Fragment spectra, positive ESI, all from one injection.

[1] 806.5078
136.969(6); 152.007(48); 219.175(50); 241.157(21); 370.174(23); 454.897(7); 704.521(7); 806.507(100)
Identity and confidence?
Tentatively Irganox 3114, CC(C)(C)c1cc(Cn2c(=O)n(Cc3cc(C(C)(C)C)c(O)c(C(C)(C)C)c3)c(=O)n(Cc3cc(C(C)(C)C)c(O)c(C(C)(C)C)c3)c2=O)cc(C(C)(C)C)c1O (C48H69N3O6, [M+Na]+). Likely class: Benzene and substituted derivatives. Estimated probability 0.67. RT 9.8 min.
Possible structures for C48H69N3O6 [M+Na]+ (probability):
  Irganox 3114, CC(C)(C)c1cc(Cn2c(=O)n(Cc3cc(C(C)(C)C)c(O)c(C(C)(C)C)c3)c(=O)n(Cc3cc(C(C)(C)C)c(O)c(C(C)(C)C)c3)c2=O)cc(C(C)(C)C)c1O 67%
  something else 33%

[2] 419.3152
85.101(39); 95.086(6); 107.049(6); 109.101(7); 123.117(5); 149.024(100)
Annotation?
[M+H]+ of C26H42O4; a weak lead is Diisononyl phthalate, CC(C)CCCCCCOC(=O)c1ccccc1C(=O)OCCCCCCC(C)C or something close to it. Likely class: Benzene and substituted derivatives. Estimated probability 0.51. RT 9.8 min.
Possible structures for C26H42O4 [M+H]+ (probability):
  Diisononyl phthalate, CC(C)CCCCCCOC(=O)c1ccccc1C(=O)OCCCCCCC(C)C 51%
  Bis(3,5,5-trimethylhexyl) phthalate, CC(CCOC(=O)c1ccccc1C(=O)OCCC(C)CC(C)(C)C)CC(C)(C)C 6%
  Dinonyl phthalate, CCCCCCCCCOC(=O)c1ccccc1C(=O)OCCCCCCCCC 5%
  something else 38%

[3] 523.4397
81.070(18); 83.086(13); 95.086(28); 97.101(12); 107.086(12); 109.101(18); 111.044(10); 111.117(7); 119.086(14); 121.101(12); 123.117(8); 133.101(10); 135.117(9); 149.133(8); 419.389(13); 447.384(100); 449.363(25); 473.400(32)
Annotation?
Low-mass fragments fit 109.101 C8H13+, 95.086 C7H11+, 81.070 C6H9+. Formula: undetermined. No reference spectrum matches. RT 9.8 min.

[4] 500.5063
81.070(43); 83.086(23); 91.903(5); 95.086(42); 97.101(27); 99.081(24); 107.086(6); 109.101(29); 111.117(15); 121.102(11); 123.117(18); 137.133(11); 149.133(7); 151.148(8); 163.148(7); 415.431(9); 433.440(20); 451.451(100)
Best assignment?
Low-mass fragments fit 109.101 C8H13+, 95.086 C7H11+, 81.070 C6H9+. Formula: undetermined. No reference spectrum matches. RT 9.9 min.

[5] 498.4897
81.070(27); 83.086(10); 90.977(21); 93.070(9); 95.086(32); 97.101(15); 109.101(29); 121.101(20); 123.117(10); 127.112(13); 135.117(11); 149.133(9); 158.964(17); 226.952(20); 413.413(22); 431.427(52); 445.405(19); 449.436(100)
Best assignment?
Low-mass fragments fit 109.101 C8H13+, 95.086 C7H11+, 81.070 C6H9+. Formula: undetermined. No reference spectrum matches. RT 9.9 min.

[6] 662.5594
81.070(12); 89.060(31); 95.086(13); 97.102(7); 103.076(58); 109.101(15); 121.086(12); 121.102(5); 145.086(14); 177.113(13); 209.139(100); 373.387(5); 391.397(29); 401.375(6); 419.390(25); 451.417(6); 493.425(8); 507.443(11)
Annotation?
Low-mass fragments fit 109.101 C8H13+, 103.076 C5H11O2+, 89.060 C4H9O2+. Often a marker: 89.060 (polyethylene glycol unit); isomers are possible. Formula candidates: C36H77N3O5P+, score 0.25. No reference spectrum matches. RT 9.9 min.

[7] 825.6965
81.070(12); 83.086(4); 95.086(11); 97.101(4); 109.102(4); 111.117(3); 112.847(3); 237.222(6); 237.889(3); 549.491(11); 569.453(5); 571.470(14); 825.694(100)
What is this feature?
Best ion formula, uncertain: C51H94NaO6+. This ion alone may not settle the call. Estimated probability 0.59. RT 9.9 min.

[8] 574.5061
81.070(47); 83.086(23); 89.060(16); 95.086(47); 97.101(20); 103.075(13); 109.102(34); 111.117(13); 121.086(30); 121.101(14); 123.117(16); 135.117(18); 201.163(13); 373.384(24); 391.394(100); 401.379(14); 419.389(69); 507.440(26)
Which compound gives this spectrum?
Low-mass fragments fit 109.102 C8H13+, 95.086 C7H11+, 81.070 C6H9+. Formula candidates: C33H68NO6+, score 0.13. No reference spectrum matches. RT 9.9 min.

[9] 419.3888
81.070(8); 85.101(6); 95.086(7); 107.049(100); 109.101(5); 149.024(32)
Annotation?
Best ion formula, uncertain: C28H51O2+. Estimated probability 0.68. RT 10.0 min.
Possible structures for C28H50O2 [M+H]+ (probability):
  2-(4-icosylphenoxy)ethanol, CCCCCCCCCCCCCCCCCCCCc1ccc(OCCO)cc1 34%
  1-(2-dodecoxyethoxy)-4-octylbenzene, CCCCCCCCCCCCOCCOc1ccc(CCCCCCCC)cc1 7%
  4-(2-methyl-2-octadecoxypropyl)phenol, CCCCCCCCCCCCCCCCCCOC(C)(C)Cc1ccc(O)cc1 4%
  something else 55%

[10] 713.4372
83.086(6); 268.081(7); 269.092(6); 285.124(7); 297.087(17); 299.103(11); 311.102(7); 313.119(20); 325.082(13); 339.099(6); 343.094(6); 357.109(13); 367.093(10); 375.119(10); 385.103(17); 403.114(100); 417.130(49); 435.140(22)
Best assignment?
Low-mass fragments fit 83.086 C6H11+. Formula candidates: C40H61N2O9+, score 0.21. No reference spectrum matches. RT 10.0 min.

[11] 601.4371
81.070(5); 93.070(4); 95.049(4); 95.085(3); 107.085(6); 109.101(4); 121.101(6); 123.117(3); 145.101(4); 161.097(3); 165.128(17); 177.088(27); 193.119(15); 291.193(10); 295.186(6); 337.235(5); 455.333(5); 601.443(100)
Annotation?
Low-mass fragments fit 165.128 C11H17O+, 121.101 C9H13+, 107.085 C8H11+. Formula: undetermined. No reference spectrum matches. RT 10.0 min.

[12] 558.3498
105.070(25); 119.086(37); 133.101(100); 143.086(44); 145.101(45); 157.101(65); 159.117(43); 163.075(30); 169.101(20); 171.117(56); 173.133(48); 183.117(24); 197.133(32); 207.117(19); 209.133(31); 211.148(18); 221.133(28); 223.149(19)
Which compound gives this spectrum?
Low-mass fragments fit 171.117 C13H15+, 157.101 C12H13+, 133.101 C10H13+. Formula candidates: C25H52NO12+, score 0.42. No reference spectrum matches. RT 10.0 min.

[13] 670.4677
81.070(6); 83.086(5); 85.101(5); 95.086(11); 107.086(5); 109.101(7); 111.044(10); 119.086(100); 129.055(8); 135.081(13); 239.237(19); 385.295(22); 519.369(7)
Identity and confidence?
Ion C40H64NO7+, likely [M+NH4]+ of C40H60O7; structure open. Estimated probability 0.79. RT 10.0 min.

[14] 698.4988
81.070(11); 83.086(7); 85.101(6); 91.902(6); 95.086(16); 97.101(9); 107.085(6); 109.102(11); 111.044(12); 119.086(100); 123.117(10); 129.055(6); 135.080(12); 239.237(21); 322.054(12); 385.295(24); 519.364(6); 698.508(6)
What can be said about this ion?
Low-mass fragments fit 119.086 C9H11+, 111.044 C6H7O2+, 95.086 C7H11+. Formula: undetermined. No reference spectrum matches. RT 10.0 min.

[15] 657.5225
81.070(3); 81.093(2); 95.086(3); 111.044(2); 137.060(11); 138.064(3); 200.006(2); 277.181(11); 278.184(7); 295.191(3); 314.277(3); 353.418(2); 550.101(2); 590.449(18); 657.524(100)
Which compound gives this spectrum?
Low-mass fragments fit 95.086 C7H11+, 81.070 C6H9+. Formula: undetermined. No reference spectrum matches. RT 10.1 min.

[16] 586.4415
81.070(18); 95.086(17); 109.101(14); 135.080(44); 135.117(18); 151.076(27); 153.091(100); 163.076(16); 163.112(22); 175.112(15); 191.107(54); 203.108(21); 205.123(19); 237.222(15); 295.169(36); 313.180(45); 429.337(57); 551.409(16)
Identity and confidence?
Low-mass fragments fit 163.112 C11H15O+, 151.076 C9H11O2+, 135.080 C9H11O+. Formula candidates: C31H60N3O7+, score 0.20. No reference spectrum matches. RT 10.1 min.

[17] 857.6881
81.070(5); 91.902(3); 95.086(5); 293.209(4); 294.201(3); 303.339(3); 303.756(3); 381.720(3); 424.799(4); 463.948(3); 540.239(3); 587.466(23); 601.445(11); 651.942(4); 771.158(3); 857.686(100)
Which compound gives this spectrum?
Best ion formula, uncertain: C51H94NaO8+. RT 10.1 min.

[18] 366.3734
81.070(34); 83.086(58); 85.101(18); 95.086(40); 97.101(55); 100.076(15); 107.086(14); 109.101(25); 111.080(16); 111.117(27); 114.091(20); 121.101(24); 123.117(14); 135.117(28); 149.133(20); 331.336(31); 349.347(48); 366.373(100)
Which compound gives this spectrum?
Precursor loses NH3 to 349.347, H2O + NH3 to 331.336. Ion C24H48NO+, likely [M+H]+ of C24H47NO; structure open. Likely class: Fatty Acyls. Estimated probability 0.93. RT 10.1 min.

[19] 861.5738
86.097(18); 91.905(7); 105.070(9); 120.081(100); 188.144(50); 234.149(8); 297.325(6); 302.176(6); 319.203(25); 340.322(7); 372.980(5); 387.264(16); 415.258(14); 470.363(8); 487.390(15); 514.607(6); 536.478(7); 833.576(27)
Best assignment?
Ion C50H77N4O8+, likely [M+H]+ of C50H76N4O8; structure open. Likely class: Peptidomimetics. Estimated probability 0.82. RT 10.1 min.

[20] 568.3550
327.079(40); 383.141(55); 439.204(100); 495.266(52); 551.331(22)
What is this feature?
Ion C34H51NO4P+, likely [M+NH4]+ of C34H47O4P; structure open. Estimated probability 0.86. RT 10.1 min.
Possible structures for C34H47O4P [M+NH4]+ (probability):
  bis(2,4-ditert-butylphenyl) phenyl phosphate, CC(C)(C)c1ccc(OP(=O)(Oc2ccccc2)Oc2ccc(C(C)(C)C)cc2C(C)(C)C)c(C(C)(C)C)c1 22%
  CC(C)(C)c1ccc(OP(=O)(Oc2ccc(C(C)(C)C)cc2)Oc2ccc(C(C)(C)C)cc2C(C)(C)C)cc1 (in silico) 12%
  something else 66%

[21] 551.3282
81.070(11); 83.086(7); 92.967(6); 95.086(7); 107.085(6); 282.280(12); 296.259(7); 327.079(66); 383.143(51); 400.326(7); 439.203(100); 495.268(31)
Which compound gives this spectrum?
Tentatively bis(2,4-ditert-butylphenyl) phenyl phosphate, CC(C)(C)c1ccc(OP(=O)(Oc2ccccc2)Oc2ccc(C(C)(C)C)cc2C(C)(C)C)c(C(C)(C)C)c1 (C34H47O4P, [M+H]+). Likely class: Organic phosphoric acids and derivatives. Estimated probability 0.53. RT 10.1 min.
Possible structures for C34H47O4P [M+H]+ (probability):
  bis(2,4-ditert-butylphenyl) phenyl phosphate, CC(C)(C)c1ccc(OP(=O)(Oc2ccccc2)Oc2ccc(C(C)(C)C)cc2C(C)(C)C)c(C(C)(C)C)c1 53%
  something else 47%

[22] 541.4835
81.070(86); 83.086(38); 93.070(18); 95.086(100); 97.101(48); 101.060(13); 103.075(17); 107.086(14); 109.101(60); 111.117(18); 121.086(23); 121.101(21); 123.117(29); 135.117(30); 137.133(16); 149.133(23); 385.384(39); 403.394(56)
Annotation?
Low-mass fragments fit 109.101 C8H13+, 95.086 C7H11+, 81.070 C6H9+. Formula candidates: C33H65O5+, score 0.79. Top candidate: [M+H]+ of C33H64O5. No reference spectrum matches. RT 10.1 min.

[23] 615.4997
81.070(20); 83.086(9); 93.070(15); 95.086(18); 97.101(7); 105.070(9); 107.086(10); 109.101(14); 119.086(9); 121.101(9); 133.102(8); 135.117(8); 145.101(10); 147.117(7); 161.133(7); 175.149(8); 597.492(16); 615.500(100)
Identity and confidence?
Best ion formula, uncertain: C39H67O5+. Estimated probability 0.81. RT 10.2 min.

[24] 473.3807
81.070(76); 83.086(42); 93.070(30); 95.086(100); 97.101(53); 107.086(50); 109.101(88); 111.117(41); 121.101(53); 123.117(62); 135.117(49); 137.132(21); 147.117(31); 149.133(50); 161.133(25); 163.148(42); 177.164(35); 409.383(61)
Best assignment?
Low-mass fragments fit 109.101 C8H13+, 95.086 C7H11+, 81.070 C6H9+. Formula candidates: C31H53OS+, score 0.72. Top candidate: [M+H]+ of C31H52OS. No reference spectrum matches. RT 10.2 min.

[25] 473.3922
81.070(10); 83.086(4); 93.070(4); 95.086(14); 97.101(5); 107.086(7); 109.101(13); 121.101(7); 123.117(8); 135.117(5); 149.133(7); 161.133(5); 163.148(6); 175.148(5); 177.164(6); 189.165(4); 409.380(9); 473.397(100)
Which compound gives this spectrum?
Low-mass fragments fit 109.101 C8H13+, 95.086 C7H11+, 81.070 C6H9+. Formula: undetermined. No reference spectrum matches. RT 10.3 min.

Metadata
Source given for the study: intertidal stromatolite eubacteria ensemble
Acquired on: Q Exactive
Preparation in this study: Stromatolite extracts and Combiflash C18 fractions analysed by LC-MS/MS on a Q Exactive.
Sample metadata: setting: intertidal pool
Dataset: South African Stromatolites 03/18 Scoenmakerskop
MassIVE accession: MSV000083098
